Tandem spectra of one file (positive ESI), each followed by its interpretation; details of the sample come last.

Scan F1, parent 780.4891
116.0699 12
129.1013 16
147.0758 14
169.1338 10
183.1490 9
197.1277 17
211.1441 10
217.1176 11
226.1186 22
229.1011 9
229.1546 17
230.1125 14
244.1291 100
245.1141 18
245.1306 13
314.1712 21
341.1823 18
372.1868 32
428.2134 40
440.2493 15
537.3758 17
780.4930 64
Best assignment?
Small ions: 116.0699 C5H10NO2+. Retention 4.4 min.

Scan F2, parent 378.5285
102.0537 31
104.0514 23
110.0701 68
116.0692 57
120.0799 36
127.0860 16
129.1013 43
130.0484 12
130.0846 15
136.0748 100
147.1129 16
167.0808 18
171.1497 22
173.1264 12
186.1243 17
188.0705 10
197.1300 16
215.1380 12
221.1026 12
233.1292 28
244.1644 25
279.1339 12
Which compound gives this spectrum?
Small ions: 116.0692 C5H10NO2+, 102.0537 C4H8NO2+. Retention 3.0 min.

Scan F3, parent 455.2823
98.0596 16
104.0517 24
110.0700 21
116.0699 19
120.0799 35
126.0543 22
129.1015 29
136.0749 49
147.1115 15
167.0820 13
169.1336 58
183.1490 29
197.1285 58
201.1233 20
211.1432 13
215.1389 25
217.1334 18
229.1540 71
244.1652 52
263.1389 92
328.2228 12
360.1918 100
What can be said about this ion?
Small ions: 116.0699 C5H10NO2+. Retention 4.9 min.

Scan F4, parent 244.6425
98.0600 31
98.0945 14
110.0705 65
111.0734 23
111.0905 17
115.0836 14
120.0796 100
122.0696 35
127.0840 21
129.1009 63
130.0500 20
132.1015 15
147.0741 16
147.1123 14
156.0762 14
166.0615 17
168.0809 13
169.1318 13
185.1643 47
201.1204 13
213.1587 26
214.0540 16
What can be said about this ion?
No confident match or formula. Retention 4.5 min.

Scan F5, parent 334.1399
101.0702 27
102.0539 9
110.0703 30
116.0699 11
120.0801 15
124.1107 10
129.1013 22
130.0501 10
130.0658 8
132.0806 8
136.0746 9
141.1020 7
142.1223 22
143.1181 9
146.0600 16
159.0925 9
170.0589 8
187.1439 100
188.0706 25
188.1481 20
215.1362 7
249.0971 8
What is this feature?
Small ions: 116.0699 C5H10NO2+, 102.0539 C4H8NO2+, 101.0702 C4H9N2O+. Retention 2.9 min.

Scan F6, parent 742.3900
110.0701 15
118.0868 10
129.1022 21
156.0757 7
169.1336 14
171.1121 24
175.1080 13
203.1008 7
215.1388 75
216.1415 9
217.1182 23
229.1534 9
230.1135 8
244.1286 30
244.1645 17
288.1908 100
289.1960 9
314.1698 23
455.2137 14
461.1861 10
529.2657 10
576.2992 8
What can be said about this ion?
Small ions: 118.0868 C5H12NO2+. Retention 3.7 min.

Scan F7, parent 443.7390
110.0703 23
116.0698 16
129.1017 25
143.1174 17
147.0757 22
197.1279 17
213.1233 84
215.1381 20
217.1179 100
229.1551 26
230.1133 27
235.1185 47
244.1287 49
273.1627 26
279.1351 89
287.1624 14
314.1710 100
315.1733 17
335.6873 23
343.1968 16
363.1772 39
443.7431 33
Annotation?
Small ions: 116.0698 C5H10NO2+. Retention 3.7 min.

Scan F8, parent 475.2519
102.0536 36 C4H8NO2+
110.0709 88 C5H8N3+
116.0694 73 C5H10NO2+
120.0793 30
129.1018 87
136.0752 56 C8H10NO+
169.1336 43 C9H17N2O+
173.1281 35 C8H17N2O2+
183.1489 31
197.1279 67 C10H17N2O2+
201.1232 38 C9H17N2O3+
211.1425 28 C11H19N2O2+
215.1380 60
229.1178 34 C10H17N2O4+
229.1546 62
233.1286 55
244.1299 100
249.0983 41
261.1232 49
279.1335 33
360.1903 29 C19H26N3O4+
475.2545 37 C24H35N4O6+ (precursor)
What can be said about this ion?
C24H35N4O6+; most likely C24H34N4O6 as [M+H]+. No structure assigned. A better scan would help confirm this. Retention 4.2 min.
Possible structures for C24H34N4O6 [M+H]+ (probability): CC(C)C(N)C(=O)N1CCCC1C(=O)NC(Cc1ccc(O)cc1)C(=O)N1CCCC1C(=O)O (in silico) (17%) | not listed (83%)

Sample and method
Organism or sample type: Photorhabdus or Xenorhabdus
Mass spectrometer: impact
Preparation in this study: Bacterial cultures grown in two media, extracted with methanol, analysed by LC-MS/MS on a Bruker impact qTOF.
Method: Bruker impact qTOF LC-MS/MS
Material: bacterial culture extract
Extract: methanol
Project: PhotoXeno Thai screen
Tags: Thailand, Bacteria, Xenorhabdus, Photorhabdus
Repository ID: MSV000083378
